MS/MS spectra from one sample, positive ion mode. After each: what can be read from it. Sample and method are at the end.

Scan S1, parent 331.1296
314.102=1.000 C17H16NO5+ (NH3 lost)
331.128=0.703 precursor
225.102=0.407 C14H13N2O+
296.092=0.407 C17H14NO4+ (H2O + NH3 lost)
253.097=0.273 C15H13N2O2+ (C2H6O3 lost)
208.075=0.075 C14H10NO+
182.098=0.062
180.080=0.059 C13H10N+
207.988=0.050
111.878=0.050
325.062=0.050
-> Tentative composition C17H19N2O5+. Estimated probability 0.58. Eluted at 22.9 min.

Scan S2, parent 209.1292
209.128=1.000 precursor
125.071=0.528 C6H9N2O+ (C5H8O lost)
177.102=0.187 C10H13N2O+ (CH4O lost)
153.066=0.138 C7H9N2O2+ (C4H8 lost)
149.107=0.130 C9H13N2+ (C2H4O2 lost)
84.960=0.048
70.066=0.042 C4H8N+
181.134=0.039 C10H17N2O+ (CO lost)
89.009=0.036
94.941=0.032
51.967=0.030
68.926=0.028
50.907=0.026
-> Tentative composition C11H17N2O2+. Estimated probability 0.86. Eluted at 23.1 min.

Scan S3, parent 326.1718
116.071=1.000 C5H10NO2+
183.113=0.250 C9H15N2O2+
86.097=0.145 C5H12N+
229.118=0.132 C10H17N2O4+ (C5H7NO lost)
70.066=0.104 C4H8N+
98.060=0.100 C5H8NO+
309.144=0.070
138.091=0.068 C8H12NO+
283.167=0.063 C14H23N2O4+ (HNCO lost)
326.169=0.063 precursor
193.097=0.056 C10H13N2O2+
94.943=0.045
-> Likely formula C15H23N3O5 ([M+H]+, ion C15H24N3O5+). Estimated probability 0.81. Eluted at 23.2 min.

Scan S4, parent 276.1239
169.076=1.000
258.112=0.578 C15H16NO3+ (H2O lost)
230.118=0.570 C14H16NO2+ (CH2O2 lost)
214.122=0.102
230.138=0.083
145.065=0.074 C10H9O+
86.061=0.072 C4H8NO+
276.123=0.068 precursor
190.086=0.060 C11H12NO2+ (C4H6O2 lost)
241.134=0.052
91.878=0.042
72.105=0.042
123.081=0.041 C8H11O+
131.053=0.040
-> Likely formula C15H17NO4 ([M+H]+, ion C15H18NO4+). Estimated probability 0.76. Eluted at 23.5 min.

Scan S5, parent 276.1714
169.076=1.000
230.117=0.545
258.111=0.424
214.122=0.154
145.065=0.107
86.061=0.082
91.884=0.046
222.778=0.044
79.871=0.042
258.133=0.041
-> Small ions: 145.065 C10H9O+, 86.061 C4H8NO+. Eluted at 23.5 min.

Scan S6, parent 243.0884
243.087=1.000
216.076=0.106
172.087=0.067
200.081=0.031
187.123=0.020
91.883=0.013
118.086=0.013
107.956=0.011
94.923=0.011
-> Neutral losses: HCN to 216.076, HNCO to 200.081. Small ions: 172.087 C10H10N3+. Eluted at 23.8 min.

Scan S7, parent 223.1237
223.123=1.000 precursor
183.104=0.843 C13H13N+•
196.112=0.757 C14H14N+ (HCN lost)
158.972=0.279
140.962=0.244
168.037=0.133
177.041=0.110
112.967=0.104
210.897=0.093
168.080=0.093 C12H10N+ (C3H5N lost)
96.972=0.088
82.085=0.061
123.069=0.060
91.018=0.056
-> Tentative composition C15H15N2+. This spectrum alone may not be enough to confirm it. Estimated probability 0.84. Eluted at 23.9 min.

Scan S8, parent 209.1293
209.128=1.000 precursor
125.071=0.504 C6H9N2O+ (C5H8O lost)
153.066=0.135 C7H9N2O2+ (C4H8 lost)
177.102=0.089 C10H13N2O+ (CH4O lost)
149.108=0.086 C9H13N2+ (C2H4O2 lost)
84.960=0.071
181.133=0.052
70.066=0.051 C4H8N+
91.878=0.039
58.956=0.032
64.006=0.026
-> Tentative composition C11H17N2O2+. Estimated probability 0.86. Eluted at 24.0 min.

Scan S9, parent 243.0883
243.087=1.000 precursor
216.077=0.103 C11H10N3O2+ (HCN lost)
172.087=0.066 C10H10N3+ (C2HNO2 lost)
200.081=0.043 C11H10N3O+ (HNCO lost)
203.228=0.017
160.021=0.017
152.889=0.013
216.999=0.013
182.123=0.012
152.058=0.012 C7H8N2O2+•
139.833=0.012
63.997=0.010
-> [M+H]+ of C12H10N4O2, probably lumichrome, Cc1cc2nc3[nH]c(=O)[nH]c(=O)c3nc2cc1C. Estimated probability 0.89. Eluted at 24.2 min.
Chance of each structure for C12H10N4O2 [M+H]+: lumichrome, Cc1cc2nc3[nH]c(=O)[nH]c(=O)c3nc2cc1C 89% | not listed 11%

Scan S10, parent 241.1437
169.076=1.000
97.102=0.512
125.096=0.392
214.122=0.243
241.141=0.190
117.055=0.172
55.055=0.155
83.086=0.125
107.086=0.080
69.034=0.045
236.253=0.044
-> Small ions: 125.096 C8H13O+, 117.055 C5H9O3+, 97.102 C7H13+. Eluted at 24.9 min.

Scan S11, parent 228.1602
183.101=1.000 C10H15O3+ (C2H7N lost)
163.940=0.201
181.951=0.124
128.951=0.088
-> Tentative composition C12H22NO3+. Estimated probability 0.89. Eluted at 25.2 min.

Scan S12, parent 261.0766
97.029=1.000 C5H5O2+
261.075=0.335 precursor
133.065=0.168 C9H9O+
177.055=0.130 C10H9O3+ (C4H4O2 lost)
91.877=0.070
159.045=0.062 C10H7O2+
80.047=0.057
245.935=0.052
122.958=0.050
54.966=0.049
55.019=0.043 C3H3O+
-> Likely formula C14H12O5 ([M+H]+, ion C14H13O5+). Estimated probability 0.82. Eluted at 25.5 min.

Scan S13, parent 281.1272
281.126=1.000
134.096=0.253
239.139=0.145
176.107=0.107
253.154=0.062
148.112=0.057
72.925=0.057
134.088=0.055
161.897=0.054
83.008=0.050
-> Small ions: 148.112 C10H14N+, 134.096 C9H12N+. Eluted at 25.5 min.

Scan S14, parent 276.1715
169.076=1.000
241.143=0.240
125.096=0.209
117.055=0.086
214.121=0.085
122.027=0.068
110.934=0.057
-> Small ions: 125.096 C8H13O+. Eluted at 26.0 min.

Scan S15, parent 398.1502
266.107=1.000 C11H16N5OS+ (*n1cnc2c(NCC=C(C)CO)nc(SC)nc21)
182.049=0.323
398.151=0.112 precursor
248.097=0.052 C11H14N5S+
-> [M+H]+ of C16H23N5O5S, probably 2-Methylthioribosyl-trans-zeatin, CSc1nc(NCC=C(C)CO)c2ncn(C3OC(CO)C(O)C3O)c2n1. Estimated probability 0.70. Eluted at 26.1 min.
Chance of each structure for C16H23N5O5S [M+H]+: 2-Methylthioribosyl-trans-zeatin, CSc1nc(NCC=C(C)CO)c2ncn(C3OC(CO)C(O)C3O)c2n1 70% | not listed 30%

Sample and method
Species: Streptomyces coelicolor
Mass spectrometer: Diones UltiMate 3000
Preparation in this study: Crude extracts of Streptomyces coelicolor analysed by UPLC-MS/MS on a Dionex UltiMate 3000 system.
Data set: Streptomyces data August 2019
Keywords: Streptomyces
Repository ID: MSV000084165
